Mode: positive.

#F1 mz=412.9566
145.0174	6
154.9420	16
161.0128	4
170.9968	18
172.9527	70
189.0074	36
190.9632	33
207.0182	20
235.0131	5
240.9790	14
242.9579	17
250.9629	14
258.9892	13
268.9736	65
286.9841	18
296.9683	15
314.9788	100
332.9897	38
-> Likely inorganic or metal-containing ion. (p = 0.80). Eluted at 4.2 min.

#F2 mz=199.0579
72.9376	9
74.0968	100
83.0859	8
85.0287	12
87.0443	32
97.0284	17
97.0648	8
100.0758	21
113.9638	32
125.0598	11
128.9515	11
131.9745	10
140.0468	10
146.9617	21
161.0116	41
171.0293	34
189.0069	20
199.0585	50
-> Fragments with one fitting formula: 87.0443 C4H7O2+, 85.0287 C4H5O2+. Eluted at 4.6 min.

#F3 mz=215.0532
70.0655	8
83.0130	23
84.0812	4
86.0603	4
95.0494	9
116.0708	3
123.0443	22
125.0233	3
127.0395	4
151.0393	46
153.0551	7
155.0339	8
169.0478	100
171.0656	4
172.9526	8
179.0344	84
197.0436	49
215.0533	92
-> Tentative composition C7H12NaO6+. Eluted at 5.1 min.

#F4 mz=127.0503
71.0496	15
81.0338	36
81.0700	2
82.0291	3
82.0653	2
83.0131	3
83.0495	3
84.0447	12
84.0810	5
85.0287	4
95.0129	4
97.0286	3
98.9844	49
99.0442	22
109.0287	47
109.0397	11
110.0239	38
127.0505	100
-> The ion is C5H7N2O2+. Eluted at 5.2 min.

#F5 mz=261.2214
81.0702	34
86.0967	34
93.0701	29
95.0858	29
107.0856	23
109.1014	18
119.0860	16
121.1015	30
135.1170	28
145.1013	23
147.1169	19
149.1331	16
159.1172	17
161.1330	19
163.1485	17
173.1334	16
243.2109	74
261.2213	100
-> Mass differences fit H2O to 243.2109. Fragments with one fitting formula: 173.1334 C13H17+, 163.1485 C12H19+, 161.1330 C12H17+, 159.1172 C12H15+, 149.1331 C11H17+, 147.1169 C11H15+, 145.1013 C11H13+, 135.1170 C10H15+, 121.1015 C9H13+, 119.0860 C9H11+, 109.1014 C8H13+, 107.0856 C8H11+, 95.0858 C7H11+, 93.0701 C7H9+, 81.0702 C6H9+. Eluted at 5.8 min.

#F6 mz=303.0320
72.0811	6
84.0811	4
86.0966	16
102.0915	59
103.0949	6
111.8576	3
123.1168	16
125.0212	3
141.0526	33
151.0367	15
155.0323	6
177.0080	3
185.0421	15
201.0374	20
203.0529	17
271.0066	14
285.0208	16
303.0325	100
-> Mass differences fit H2O to 285.0208, CH4O to 271.0066. Fragments with one fitting formula: 102.0915 C5H12NO+, 86.0966 C5H12N+, 84.0811 C5H10N+, 72.0811 C4H10N+. Possible markers: 86.0966 (leucine or isoleucine immonium). Eluted at 5.9 min.

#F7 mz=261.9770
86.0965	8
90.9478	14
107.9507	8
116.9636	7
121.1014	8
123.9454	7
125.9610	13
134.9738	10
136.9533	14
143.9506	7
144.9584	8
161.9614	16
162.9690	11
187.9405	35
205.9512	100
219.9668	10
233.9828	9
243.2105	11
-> Likely inorganic or metal-containing ion. (p = 0.80). Eluted at 6.1 min.

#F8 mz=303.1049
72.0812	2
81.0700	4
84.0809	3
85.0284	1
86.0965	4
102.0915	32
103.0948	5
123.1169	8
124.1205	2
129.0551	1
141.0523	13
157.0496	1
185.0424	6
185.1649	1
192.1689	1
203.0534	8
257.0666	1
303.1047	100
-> Mass differences fit C6H10O5 to 141.0523. Fragments with one fitting formula: 123.1169 C9H15+, 102.0915 C5H12NO+, 86.0965 C5H12N+, 84.0809 C5H10N+, 81.0700 C6H9+. Eluted at 6.2 min.

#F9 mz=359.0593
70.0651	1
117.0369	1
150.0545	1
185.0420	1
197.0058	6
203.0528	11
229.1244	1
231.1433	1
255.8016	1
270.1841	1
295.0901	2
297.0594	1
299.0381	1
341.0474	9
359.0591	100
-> Tentative composition C12H16NaO11+. (p = 0.79). Eluted at 6.3 min.
Peak assignments: 359.0591 precursor | 341.0474 C12H14NaO10+ (H2O lost) | 299.0381 C10H12NaO9+ (C2H4O2 lost) | 297.0594 C11H14NaO8+ (CH2O3 lost) | 203.0528 C6H12NaO6+ | 197.0058 C6H6NaO6+ | 185.0420 C6H10NaO5+

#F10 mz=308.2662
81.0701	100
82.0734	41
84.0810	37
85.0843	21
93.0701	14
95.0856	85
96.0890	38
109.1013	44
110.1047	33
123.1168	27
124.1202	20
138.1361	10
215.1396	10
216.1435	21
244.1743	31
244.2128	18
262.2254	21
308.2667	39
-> Mass differences fit C2H6O to 262.2254. Fragments with one fitting formula: 95.0856 C7H11+, 93.0701 C7H9+, 84.0810 C5H10N+, 81.0701 C6H9+. Possible markers: 84.0810 (lysine or pipecolate immonium). Eluted at 6.5 min.

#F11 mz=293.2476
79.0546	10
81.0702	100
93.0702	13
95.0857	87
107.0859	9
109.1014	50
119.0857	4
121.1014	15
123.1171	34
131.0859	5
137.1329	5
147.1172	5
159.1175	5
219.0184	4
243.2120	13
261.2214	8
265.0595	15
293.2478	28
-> Tentatively the lipid FA 18:3 methyl ester (C19H32O2, [M+H]+). (p = 0.57). Eluted at 6.6 min.
Peak assignments: 293.2478 precursor | 261.2214 C18H29O+ (CH4O lost) | 243.2120 C18H27+ (CH6O2 lost) | 159.1175 C12H15+ | 147.1172 C11H15+ | 137.1329 C10H17+ | 131.0859 C10H11+ | 123.1171 C9H15+ | 121.1014 C9H13+ | 119.0857 C9H11+ | 109.1014 C8H13+ | 107.0859 C8H11+ | 95.0857 C7H11+ | 93.0702 C7H9+ | 81.0702 C6H9+ | 79.0546 C6H7+

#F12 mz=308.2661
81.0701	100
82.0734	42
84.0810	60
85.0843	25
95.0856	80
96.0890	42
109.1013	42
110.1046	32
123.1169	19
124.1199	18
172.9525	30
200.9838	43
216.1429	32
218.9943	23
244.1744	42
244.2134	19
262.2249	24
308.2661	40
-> Mass differences fit C2H6O to 262.2249. Fragments with one fitting formula: 95.0856 C7H11+, 84.0810 C5H10N+, 81.0701 C6H9+. Possible markers: 84.0810 (lysine or pipecolate immonium). Eluted at 7.1 min.

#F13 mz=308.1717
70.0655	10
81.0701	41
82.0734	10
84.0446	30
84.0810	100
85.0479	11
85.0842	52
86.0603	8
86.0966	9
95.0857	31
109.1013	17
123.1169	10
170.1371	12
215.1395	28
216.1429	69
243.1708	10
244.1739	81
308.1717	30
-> Tentative composition C13H26NO7+. This spectrum alone may not be enough to confirm it. Eluted at 7.3 min.

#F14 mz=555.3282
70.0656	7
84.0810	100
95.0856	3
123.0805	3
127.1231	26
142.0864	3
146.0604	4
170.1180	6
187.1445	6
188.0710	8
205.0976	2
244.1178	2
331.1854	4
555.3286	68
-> Candidate ion formulas, none certain: C28H47N2O9+ 0.78. The first would be C28H46N2O9 as [M+H]+. If C28H47N2O9+: assigned ions: 188.0710 C11H10NO2+, 187.1445 C9H19N2O2+, 170.1180 C9H16NO2+, 127.1231 C7H15N2+, 84.0810 C5H10N+, 70.0656 C4H8N+. Eluted at 7.5 min.

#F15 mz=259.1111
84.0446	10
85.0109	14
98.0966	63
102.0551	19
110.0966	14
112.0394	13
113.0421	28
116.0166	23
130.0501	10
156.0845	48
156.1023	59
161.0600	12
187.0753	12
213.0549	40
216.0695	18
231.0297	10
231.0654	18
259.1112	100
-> Ion C11H19N2O3S+, likely [M+H]+ of C11H18N2O3S; structure open. (p = 0.87). Eluted at 7.6 min.
Peak assignments: 259.1112 precursor | 216.0695 C9H14NO3S+ (C2H5N lost) | 161.0600 C10H9O2+ (CH10N2OS lost) | 156.1023 C8H14NO2+ | 156.0845 C8H14NS+ | 130.0501 C5H8NO3+ | 116.0166 C4H6NOS+ | 113.0421 C6H9S+ | 112.0394 C5H6NO2+ | 110.0966 C7H12N+ | 102.0551 C4H8NO2+ | 98.0966 C6H12N+ | 85.0109 C4H5S+ | 84.0446 C4H6NO+

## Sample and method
Study organism: Solanum lycopersicum
Instrument: Q Exactive
Material: soil
Method: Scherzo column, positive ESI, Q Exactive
Extract: methanol-water (1:1)
Dataset: Tomato Endophyte Positive Mode
MassIVE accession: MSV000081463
